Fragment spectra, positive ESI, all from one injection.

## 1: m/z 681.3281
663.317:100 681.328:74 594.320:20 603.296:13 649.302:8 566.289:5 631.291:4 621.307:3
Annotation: Ion C39H45N4O7+, likely [M+H]+ of C39H44N4O7; structure open. This scan alone may not settle the call. (p = 0.75). RT = 1044 s.
Peaks:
- 681.328 = C39H45N4O7+ (precursor)
- 663.317 = C39H43N4O6+ loss of H2O
- 649.302 = C38H41N4O6+ loss of CH4O
- 603.296 = C37H39N4O4+ loss of C2H6O3
- 594.320 = C36H42N4O4+•

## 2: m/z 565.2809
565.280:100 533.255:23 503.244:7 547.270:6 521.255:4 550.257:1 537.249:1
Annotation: Ion formula probably C34H37N4O4+. Likely class: Tetrapyrroles and derivatives. (p = 0.51). RT = 1008 s.
Peaks:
- 565.280 = C34H37N4O4+ (precursor)
- 547.270 = C34H35N4O3+ loss of H2O
- 533.255 = C33H33N4O3+ loss of CH4O
- 521.255 = C32H33N4O3+ loss of C2H4O
- 503.244 = C32H31N4O2+ loss of C2H6O2
Chance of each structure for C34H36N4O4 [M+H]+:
- C=Cc1c2[nH]c(c1C)C=C1NC(=C3c4[nH]c(c(C)c4C(=O)C3C(=O)OC)C=c3[nH]c(c(C)c3C)=C2)C(CCC=O)C1C, p=0.20
- C=Cc1c(C)c2cc3nc(c4c5nc(cc6[nH]c(cc1[nH]2)c(C)c6CC)C(C)=C5COC4=O)C(CCC(=O)OC)C3C, p=0.06
- other, p=0.74

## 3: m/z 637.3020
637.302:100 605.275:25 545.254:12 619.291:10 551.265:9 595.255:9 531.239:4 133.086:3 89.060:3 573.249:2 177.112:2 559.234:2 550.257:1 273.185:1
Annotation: Ion C37H41N4O6+, likely [M+H]+ of C37H40N4O6; structure open. (p = 0.83). RT = 1027 s.
Peaks:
- 637.302 = C37H41N4O6+ (precursor)
- 619.291 = C37H39N4O5+ loss of H2O
- 605.275 = C36H37N4O5+ loss of CH4O
- 595.255 = C34H35N4O6+ loss of C3H6
- 573.249 = C35H33N4O4+ loss of C2H8O2
- 559.234 = C34H31N4O4+ loss of C3H10O2
- 551.265 = C33H35N4O4+ loss of C4H6O2
- 545.254 = C34H33N4O3+ loss of C3H8O3
- 531.239 = C33H31N4O3+ loss of C4H10O3
Chance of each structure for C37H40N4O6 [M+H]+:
- C=Cc1c2[nH]c(c1C)C=C1NC(=C3c4[nH]c(c(C)c4C(=O)C3C(=O)OC)C=c3[nH]c(c(C=O)c3CC)=C2)C(CCC(=O)OCC)C1C, p=0.30
- C=Cc1c(C)c2cc3[nH]c(cc4nc(c(CC(=O)OC)c5nc(cc1[nH]2)C(C)=C5C(=O)OC)C(CCC(=O)OC)C4C)c(C)c3C=C, p=0.13
- C=Cc1c(C)c2cc3nc(c(CC(=O)OC)c4nc(cc5[nH]c(cc1[nH]2)c(C)c5CC)C(C)=C4C(=O)OC)C(=CCC(=O)OC)C3C, p=0.11
- other, p=0.46

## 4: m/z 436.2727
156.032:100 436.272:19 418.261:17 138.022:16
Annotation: Ion formula probably C21H42NO6S+. (p = 0.60). RT = 1152 s.
Peaks:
- 436.272 = C21H42NO6S+ (precursor)
- 418.261 = C21H40NO5S+ loss of H2O
- 156.032 = C3H10NO4S+
- 138.022 = C3H8NO3S+

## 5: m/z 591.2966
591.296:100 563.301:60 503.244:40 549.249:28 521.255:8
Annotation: Neutral losses: CO to 563.301, C3H6 to 549.249. Tentative formulas, best first: C36H39N4O4+, score 0.29; C30H48NaO8S+, score 0.13; C35H43O8+, score 0.12. RT = 1075 s

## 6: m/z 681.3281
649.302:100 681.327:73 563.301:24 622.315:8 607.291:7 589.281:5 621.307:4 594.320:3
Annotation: Ion C39H45N4O7+, likely [M+H]+ of C39H44N4O7; structure open. (p = 0.81). RT = 1065 s.
Peaks:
- 681.327 = C39H45N4O7+ (precursor)
- 649.302 = C38H41N4O6+ loss of CH4O
- 607.291 = C36H39N4O5+ loss of C3H6O2
- 589.281 = C36H37N4O4+ loss of C3H8O3
Chance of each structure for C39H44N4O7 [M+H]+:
- C=Cc1c(C)c2cc3nc(c4c5nc(cc6[nH]c(cc1[nH]2)c(C)c6CC)C(C)=C5C(=O)OC4(OC)C(=O)OC)C(CCC(=O)OCCC)C3C (in silico), p=0.11
- other, p=0.89

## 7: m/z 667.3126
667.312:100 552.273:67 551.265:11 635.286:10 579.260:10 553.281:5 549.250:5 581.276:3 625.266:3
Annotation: Ion C38H43N4O7+, likely [M+H]+ of C38H42N4O7; structure open. (p = 0.78). RT = 1005 s.
Peaks:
- 667.312 = C38H43N4O7+ (precursor)
- 635.286 = C37H39N4O6+ loss of CH4O
- 625.266 = C35H37N4O7+ loss of C3H6
- 581.276 = C34H37N4O5+ loss of C4H6O2
- 579.260 = C34H35N4O5+ loss of C4H8O2
- 553.281 = C33H37N4O4+ loss of C5H6O3
- 552.273 = C33H36N4O4+•
- 551.265 = C33H35N4O4+ loss of C5H8O3
- 549.250 = C33H33N4O4+ loss of C5H10O3

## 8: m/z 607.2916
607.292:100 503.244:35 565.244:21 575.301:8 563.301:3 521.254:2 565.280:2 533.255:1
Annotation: Neutral losses: C3H6 to 565.244. Tentative formulas, best first: C23H47N2O16+, score 0.20; C36H39N4O5+, score 0.20; C35H43O9+, score 0.12. RT = 1069 s

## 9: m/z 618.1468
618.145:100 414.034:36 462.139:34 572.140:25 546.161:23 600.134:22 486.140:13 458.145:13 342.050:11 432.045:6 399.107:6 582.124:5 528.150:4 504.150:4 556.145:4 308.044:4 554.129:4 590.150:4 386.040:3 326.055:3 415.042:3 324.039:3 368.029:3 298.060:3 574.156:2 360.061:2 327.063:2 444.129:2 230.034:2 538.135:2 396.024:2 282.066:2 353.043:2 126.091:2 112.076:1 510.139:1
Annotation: Tentative formulas, best first: C20H34N3O15P2+, score 0.60. Top candidate: [M+H]+ of C20H33N3O15P2. Under C20H34N3O15P2+: assigned ions: 600.134 C20H32N3O14P2+, 590.150 C19H34N3O14P2+, 582.124 C20H30N3O13P2+, 574.156 C19H34N3O13P2+, 572.140 C19H32N3O13P2+, 556.145 C19H32N3O12P2+, 554.129 C19H30N3O12P2+, 546.161 C18H34N3O12P2+, 538.135 C19H30N3O11P2+, 528.150 C18H32N3O11P2+, 504.150 C16H32N3O11P2+, 486.140 C16H30N3O10P2+, 462.139 C14H30N3O10P2+, 458.145 C15H30N3O9P2+, 444.129 C14H28N3O9P2+, 432.045 C12H20NO12P2+, 414.034 C12H18NO11P2+, 399.107 C13H25N2O8P2+, 396.024 C12H16NO10P2+, 386.040 C11H18NO10P2+, 368.029 C11H16NO9P2+, 360.061 C10H20NO9P2+, 342.050 C10H18NO8P2+, 327.063 C14H16O7P+, 326.055 C10H18NO7P2+, 324.039 C10H16NO7P2+, 308.044 C10H16NO6P2+, 126.091 C7H12NO+. RT = 1193 s

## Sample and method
Organism or sample type: Cyanobacteria
Acquired on: Q Exactive
Preparation in this study: Crude extract, SPE fractions and purified compound analysed by UHR-MS/MS on a Q Exactive at 140k resolution.
Method: Q Exactive, 140k resolution
Project: MS/MS screening of Rivulariapeptolide Extracts
Accession: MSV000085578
